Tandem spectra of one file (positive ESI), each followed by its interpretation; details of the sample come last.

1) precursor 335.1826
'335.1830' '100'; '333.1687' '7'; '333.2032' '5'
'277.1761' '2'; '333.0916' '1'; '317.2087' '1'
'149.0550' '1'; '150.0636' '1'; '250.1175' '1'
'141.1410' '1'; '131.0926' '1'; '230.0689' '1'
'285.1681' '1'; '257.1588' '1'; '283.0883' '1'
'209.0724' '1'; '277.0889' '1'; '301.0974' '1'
Best ion formula, uncertain: C17H28NaO5+. Another ion of the same compound would help confirm this. Elutes at 195 s.

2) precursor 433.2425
'245.1367' '100' C12H21O5+; '227.1274' '86' C12H19O4+; '397.2221' '36' C21H33O7+ loss of 2 H2O
'415.2355' '35'; '189.1092' '25'; '171.1004' '15' C9H15O3+
'246.1410' '14'; '416.2336' '12'; '431.2360' '8'
'125.0900' '7'; '417.2379' '7'; '228.1256' '5'
'153.0865' '5'; '431.2026' '4'; '398.2309' '4'
'261.1111' '3'; '190.1140' '3'; '249.1476' '3'
Best ion formula, uncertain: C21H37O9+. Elutes at 207 s.

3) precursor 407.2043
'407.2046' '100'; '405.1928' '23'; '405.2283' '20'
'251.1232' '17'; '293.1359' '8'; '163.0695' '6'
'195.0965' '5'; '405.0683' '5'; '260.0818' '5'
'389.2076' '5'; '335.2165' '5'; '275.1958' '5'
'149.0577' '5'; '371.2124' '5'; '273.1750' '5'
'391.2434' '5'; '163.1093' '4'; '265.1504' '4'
Best ion formula, uncertain: C22H31O7+. This scan alone may not settle the call. Elutes at 189 s.

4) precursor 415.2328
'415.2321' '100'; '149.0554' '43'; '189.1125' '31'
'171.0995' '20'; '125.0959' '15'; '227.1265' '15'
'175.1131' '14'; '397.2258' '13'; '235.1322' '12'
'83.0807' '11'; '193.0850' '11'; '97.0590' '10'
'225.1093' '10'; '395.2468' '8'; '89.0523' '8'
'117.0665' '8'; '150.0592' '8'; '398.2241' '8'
The ion is C21H35O8+. This scan alone may not settle the call. Elutes at 208 s.

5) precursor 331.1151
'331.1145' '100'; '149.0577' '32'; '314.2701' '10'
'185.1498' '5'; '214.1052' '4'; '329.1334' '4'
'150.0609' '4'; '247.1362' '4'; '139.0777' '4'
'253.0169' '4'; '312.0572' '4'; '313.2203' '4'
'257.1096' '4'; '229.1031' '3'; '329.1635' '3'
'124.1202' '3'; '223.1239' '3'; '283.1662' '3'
The ion is C18H19O6+. This scan alone may not settle the call. Elutes at 210 s.

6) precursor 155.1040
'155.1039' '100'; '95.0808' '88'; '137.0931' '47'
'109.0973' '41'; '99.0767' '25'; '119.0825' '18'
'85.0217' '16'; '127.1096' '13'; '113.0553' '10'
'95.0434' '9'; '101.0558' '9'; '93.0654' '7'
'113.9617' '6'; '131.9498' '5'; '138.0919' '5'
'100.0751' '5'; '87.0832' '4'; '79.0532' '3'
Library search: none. Formula: undetermined. Mass differences fit H2O to 137.0931, CO to 127.1096, 2 H2O to 119.0825, CH2O2 to 109.0973. Elutes at 186 s.

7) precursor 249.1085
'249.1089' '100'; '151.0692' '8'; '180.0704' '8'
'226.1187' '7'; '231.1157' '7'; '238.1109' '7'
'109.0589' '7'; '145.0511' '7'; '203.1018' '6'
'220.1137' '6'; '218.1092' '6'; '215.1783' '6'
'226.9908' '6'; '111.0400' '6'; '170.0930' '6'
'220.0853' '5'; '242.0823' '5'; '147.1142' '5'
The ion is C12H18NaO4+. Another ion of the same compound would help confirm this. Elutes at 189 s.

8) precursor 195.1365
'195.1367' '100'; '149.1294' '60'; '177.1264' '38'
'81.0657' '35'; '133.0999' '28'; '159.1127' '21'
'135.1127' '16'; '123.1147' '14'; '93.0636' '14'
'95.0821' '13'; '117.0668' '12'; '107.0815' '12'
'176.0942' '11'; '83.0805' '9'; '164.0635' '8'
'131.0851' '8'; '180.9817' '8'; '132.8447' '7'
The ion is C12H19O2+. Elutes at 203 s.

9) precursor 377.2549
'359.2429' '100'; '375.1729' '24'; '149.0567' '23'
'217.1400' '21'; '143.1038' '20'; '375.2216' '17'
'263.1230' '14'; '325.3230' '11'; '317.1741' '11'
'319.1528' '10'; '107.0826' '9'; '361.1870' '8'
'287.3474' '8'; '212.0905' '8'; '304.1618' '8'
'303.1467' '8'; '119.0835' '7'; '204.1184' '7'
Best ion formula, uncertain: C19H37O7+. This scan alone may not settle the call. Elutes at 197 s.

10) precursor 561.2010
'323.0818' '100'; '341.0881' '53'; '515.1936' '22' C28H27F4N2O3+ loss of CH2O2
'313.0920' '20'; '324.0827' '15'; '261.1061' '13'
'342.0941' '13'; '295.0852' '11'; '321.1669' '11'
'227.1259' '9'; '262.1127' '8'; '559.3217' '6'
'325.1961' '6'; '314.0962' '6'; '516.1960' '6'
'197.0150' '6'; '315.1481' '5'; '323.1764' '5'
Best ion formula, uncertain: C29H29F4N2O5+. This scan alone may not settle the call. Estimated probability 0.71. Elutes at 205 s.

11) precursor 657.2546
'181.0478' '100' C9H9O4+; '343.1056' '24'; '325.0898' '9' C15H17O8+
'184.0732' '9'; '335.1855' '9' C19H27O5+; '438.5272' '9'
'283.0880' '9'; '446.1220' '9'; '654.3818' '9'
'655.3392' '8'; '344.1021' '7'; '365.1958' '7' C20H29O6+
'137.0613' '7'; '654.3330' '7'; '235.1003' '7'
'655.2167' '7'; '358.1711' '7'; '133.0583' '6'
Best ion formula, uncertain: C34H41O13+. This scan alone may not settle the call. Estimated probability 0.78. Elutes at 186 s.

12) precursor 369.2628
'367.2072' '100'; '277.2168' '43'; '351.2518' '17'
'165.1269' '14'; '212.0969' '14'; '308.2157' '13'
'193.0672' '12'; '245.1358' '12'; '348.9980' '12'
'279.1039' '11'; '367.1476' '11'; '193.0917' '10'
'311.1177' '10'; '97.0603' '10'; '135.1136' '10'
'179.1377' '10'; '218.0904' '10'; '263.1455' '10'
Best ion formula, uncertain: C21H37O5+. Elutes at 196 s.

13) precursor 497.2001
'497.2006' '100' C22H34NaO11+ precursor; '261.1068' '92' C13H18NaO4+; '495.2170' '37'
'437.1772' '37' C20H30NaO9+ loss of C2H4O2; '495.2623' '33'; '377.1576' '28'
'259.0888' '21'; '495.3236' '21'; '175.1098' '15'
'494.2754' '14'; '445.3065' '13'; '189.1087' '13'
'163.1109' '13' C11H15O+; '404.1826' '12'; '262.1176' '11'
'187.1076' '10' C11H16NaO+; '161.0878' '10'; '265.1500' '9'
Best ion formula, uncertain: C22H34NaO11+. This scan alone may not settle the call. Estimated probability 0.73. Elutes at 208 s.

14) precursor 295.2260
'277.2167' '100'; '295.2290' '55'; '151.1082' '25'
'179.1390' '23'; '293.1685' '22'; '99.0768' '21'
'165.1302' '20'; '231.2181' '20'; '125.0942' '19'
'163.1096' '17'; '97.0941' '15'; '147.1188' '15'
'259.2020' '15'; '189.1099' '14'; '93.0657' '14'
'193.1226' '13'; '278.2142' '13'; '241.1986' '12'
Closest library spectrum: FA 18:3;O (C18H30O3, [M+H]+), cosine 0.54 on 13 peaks; too weak to name it. Candidate ion formulas, none certain: C18H31O3+, score 0.76. Under C18H31O3+: peaks explained: 277.2167 C18H29O2+, 259.2020 C18H27O+, 193.1226 C12H17O2+, 163.1096 C11H15O+, 125.0942 C8H13O+. Mass differences fit 2 H2O to 259.2020. Elutes at 203 s.

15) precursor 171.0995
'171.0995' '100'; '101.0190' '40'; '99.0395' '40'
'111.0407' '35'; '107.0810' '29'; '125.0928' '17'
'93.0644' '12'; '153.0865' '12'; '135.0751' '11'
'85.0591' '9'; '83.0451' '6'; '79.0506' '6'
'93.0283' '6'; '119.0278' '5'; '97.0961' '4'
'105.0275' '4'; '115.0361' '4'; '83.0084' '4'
The ion is C9H15O3+. This scan alone may not settle the call. Some main peaks are unassigned, so the spectrum may be mixed. Elutes at 204 s.

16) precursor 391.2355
'389.1948' '100'; '373.2206' '92' C19H33O7+ loss of H2O; '355.2204' '32'
'231.1204' '28' C11H19O5+; '157.0866' '21' C8H13O3+; '129.0888' '17' C7H13O2+
'245.1383' '16' C12H21O5+; '171.1014' '13' C9H15O3+; '295.1366' '13' C12H23O8+ loss of C7H12
'127.0690' '13'; '223.0975' '12'; '179.0677' '12' C10H11O3+
'123.0792' '11' C8H11O+; '181.1217' '10' C11H17O2+; '236.0945' '10'
'227.1256' '10' C12H19O4+; '207.1338' '10'; '213.1160' '10'
The ion is C19H35O8+. Class: Fatty Acyls. This scan alone may not settle the call. Estimated probability 0.95. Elutes at 195 s.

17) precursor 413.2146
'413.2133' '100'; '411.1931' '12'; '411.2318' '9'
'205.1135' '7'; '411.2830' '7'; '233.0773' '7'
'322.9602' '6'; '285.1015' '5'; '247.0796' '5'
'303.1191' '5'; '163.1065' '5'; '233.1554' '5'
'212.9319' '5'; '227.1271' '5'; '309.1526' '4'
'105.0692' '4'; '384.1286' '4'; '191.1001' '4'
The ion is C19H34NaO8+. Another ion of the same compound would help confirm this. Elutes at 195 s.

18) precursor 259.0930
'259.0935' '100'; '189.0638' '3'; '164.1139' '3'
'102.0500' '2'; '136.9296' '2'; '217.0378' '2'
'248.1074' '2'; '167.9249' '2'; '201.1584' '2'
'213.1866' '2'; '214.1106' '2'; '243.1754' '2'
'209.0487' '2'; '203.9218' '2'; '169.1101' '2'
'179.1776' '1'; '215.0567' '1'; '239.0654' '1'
Best ion formula, uncertain: C13H16NaO4+. This scan alone may not settle the call. Elutes at 209 s.

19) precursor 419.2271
'401.2197' '100'; '227.1268' '80' C12H19O4+; '213.1124' '54' C11H17O4+
'245.1384' '50' C12H21O5+; '231.1221' '43' C11H19O5+; '383.2039' '31' C20H31O7+ loss of 2 H2O
'417.2236' '27'; '246.1372' '17'; '157.0854' '15' C8H13O3+
'171.1008' '15' C9H15O3+; '228.1291' '14'; '402.2223' '11'
'417.2726' '10'; '402.2533' '8'; '232.1269' '8'
'139.0300' '7'; '127.0738' '7' C7H11O2+; '145.0657' '7' C10H9O+
The ion is C20H35O9+. Class: Glycerolipids. Estimated probability 1.00. Elutes at 201 s.

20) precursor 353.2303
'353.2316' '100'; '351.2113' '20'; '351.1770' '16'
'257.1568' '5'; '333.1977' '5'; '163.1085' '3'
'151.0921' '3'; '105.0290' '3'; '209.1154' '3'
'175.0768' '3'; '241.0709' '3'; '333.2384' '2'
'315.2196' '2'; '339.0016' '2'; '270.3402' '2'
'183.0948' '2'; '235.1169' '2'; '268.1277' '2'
Best ion formula, uncertain: C20H33O5+. Another ion of the same compound would help confirm this. Elutes at 204 s.

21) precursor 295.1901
'209.1165' '100' C12H17O3+ loss of C5H10O; '295.1873' '33' C17H27O4+ precursor; '210.1202' '28'
'293.1720' '25'; '121.0965' '14'; '285.0722' '13'
'165.1254' '12' C11H17O+; '259.1694' '11' C17H23O2+ loss of 2 H2O; '213.0352' '9'
'293.2074' '9'; '163.1134' '8'; '277.1787' '8' C17H25O3+ loss of H2O
'183.1353' '8' C11H19O2+; '183.1521' '8'; '257.1378' '8'
'171.1124' '8'; '214.0802' '8'; '223.0751' '8'
Best ion formula, uncertain: C17H27O4+. Estimated probability 0.77. Elutes at 195 s.

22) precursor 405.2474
'387.2406' '100'; '245.1389' '96' C12H21O5+; '217.1427' '89' C11H21O4+
'403.1754' '62'; '227.1256' '55' C12H19O4+; '171.0998' '44' C9H15O3+
'125.0921' '31'; '403.2172' '31'; '369.2324' '25'
'331.0593' '20'; '189.1103' '18' C9H17O4+; '388.2478' '18'
'153.0892' '17' C9H13O2+; '218.1426' '16'; '261.1136' '15'
'83.0784' '12'; '234.0792' '12'; '190.1170' '10'
The ion is C20H37O8+. This scan alone may not settle the call. Estimated probability 0.97. Elutes at 202 s.

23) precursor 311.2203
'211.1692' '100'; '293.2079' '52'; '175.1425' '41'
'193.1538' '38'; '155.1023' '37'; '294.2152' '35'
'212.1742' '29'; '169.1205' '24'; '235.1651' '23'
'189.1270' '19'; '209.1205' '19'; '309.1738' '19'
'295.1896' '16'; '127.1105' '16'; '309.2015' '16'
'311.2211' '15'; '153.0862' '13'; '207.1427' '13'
Best ion formula, uncertain: C18H31O4+. This scan alone may not settle the call. Some main peaks are unassigned, so the spectrum may be mixed. Elutes at 192 s.

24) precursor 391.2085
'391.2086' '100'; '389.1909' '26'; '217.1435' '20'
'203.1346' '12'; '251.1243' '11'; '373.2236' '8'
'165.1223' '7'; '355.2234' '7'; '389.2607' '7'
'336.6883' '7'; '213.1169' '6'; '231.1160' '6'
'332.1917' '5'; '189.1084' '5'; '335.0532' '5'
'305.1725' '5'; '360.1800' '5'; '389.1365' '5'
Best ion formula, uncertain: C20H32NaO6+. This scan alone may not settle the call. Elutes at 192 s.

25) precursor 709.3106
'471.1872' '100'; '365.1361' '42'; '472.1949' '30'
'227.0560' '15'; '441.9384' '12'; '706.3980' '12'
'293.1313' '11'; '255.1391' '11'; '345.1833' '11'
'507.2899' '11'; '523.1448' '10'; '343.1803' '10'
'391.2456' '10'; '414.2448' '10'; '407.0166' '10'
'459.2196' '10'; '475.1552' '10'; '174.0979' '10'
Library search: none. Formula: undetermined. Elutes at 207 s.

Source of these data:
Source: Homo sapiens
Acquired on: maXis
Material: skin
Clinical group: healthy
Study: DrugMetabolism
Keywords: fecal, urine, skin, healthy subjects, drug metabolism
